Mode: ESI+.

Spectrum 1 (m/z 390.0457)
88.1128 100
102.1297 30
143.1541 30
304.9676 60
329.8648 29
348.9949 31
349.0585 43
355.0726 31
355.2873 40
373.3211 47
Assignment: By mass alone: 143.1541 C8H19N2+, 88.1128 C5H14N+. RT 16.8 min.

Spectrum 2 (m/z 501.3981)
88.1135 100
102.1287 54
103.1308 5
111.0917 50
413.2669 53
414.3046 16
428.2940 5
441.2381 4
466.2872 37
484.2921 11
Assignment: By mass alone: 111.0917 C6H11N2+, 102.1287 C6H16N+, 88.1135 C5H14N+. RT 15.9 min.

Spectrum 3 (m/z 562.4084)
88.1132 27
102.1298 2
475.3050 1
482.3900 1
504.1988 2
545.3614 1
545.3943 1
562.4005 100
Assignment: Candidate ion formulas, none certain: C33H56NO6+, score 0.25. By mass alone: 88.1132 C5H14N+. RT 15.3 min.

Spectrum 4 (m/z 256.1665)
84.0822 13 C5H10N+
88.1127 9 C5H14N+
105.0340 21 C7H5O+
127.0868 38 C6H11N2O+
154.9772 19
163.0760 61 C10H11O2+ (C2H11N3O lost)
195.9557 13
214.1543 24 C10H20N3O2+ (C2H2O lost)
239.1442 100
256.1676 60 precursor
Assignment: Tentative composition C12H22N3O3+. RT 16.6 min.

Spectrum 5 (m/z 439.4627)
88.1131 100 C5H14N+
102.1288 8 C6H16N+
338.2031 3
352.2149 9
352.3568 15 C23H46NO+ (C5H13N lost)
361.8513 2
422.3571 3
439.4617 72 precursor
Assignment: Tentative composition C28H59N2O+. RT 15.7 min.

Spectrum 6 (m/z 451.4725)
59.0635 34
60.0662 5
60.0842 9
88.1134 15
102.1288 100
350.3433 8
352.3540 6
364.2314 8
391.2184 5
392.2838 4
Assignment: By mass alone: 102.1288 C6H16N+, 88.1134 C5H14N+. RT 16.0 min.

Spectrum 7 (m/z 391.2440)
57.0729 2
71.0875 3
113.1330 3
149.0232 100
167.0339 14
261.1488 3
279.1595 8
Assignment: Candidate ion formulas, none certain: C23H35O5+, score 0.11. RT 15.2 min.

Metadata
Source: Homo sapiens
Study design: Plasma untargeted metabolomics and lipidomics of scleroderma patients at low or high risk of pulmonary arterial hypertension (PAH) compared with healthy controls. High-risk patients underwent catheterization and were classed as normal, borderline or PAH. Blood was drawn at rest and at peak exercise.
Sample: material: plasma; method: reversed-phase LC-MS, positive mode, QTOF; treatment: rest; clinical group: scleroderma with PAH
Title: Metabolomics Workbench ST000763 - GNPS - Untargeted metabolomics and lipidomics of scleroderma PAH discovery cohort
Keywords: Metabolomics Workbench, ST000763, MS analysis
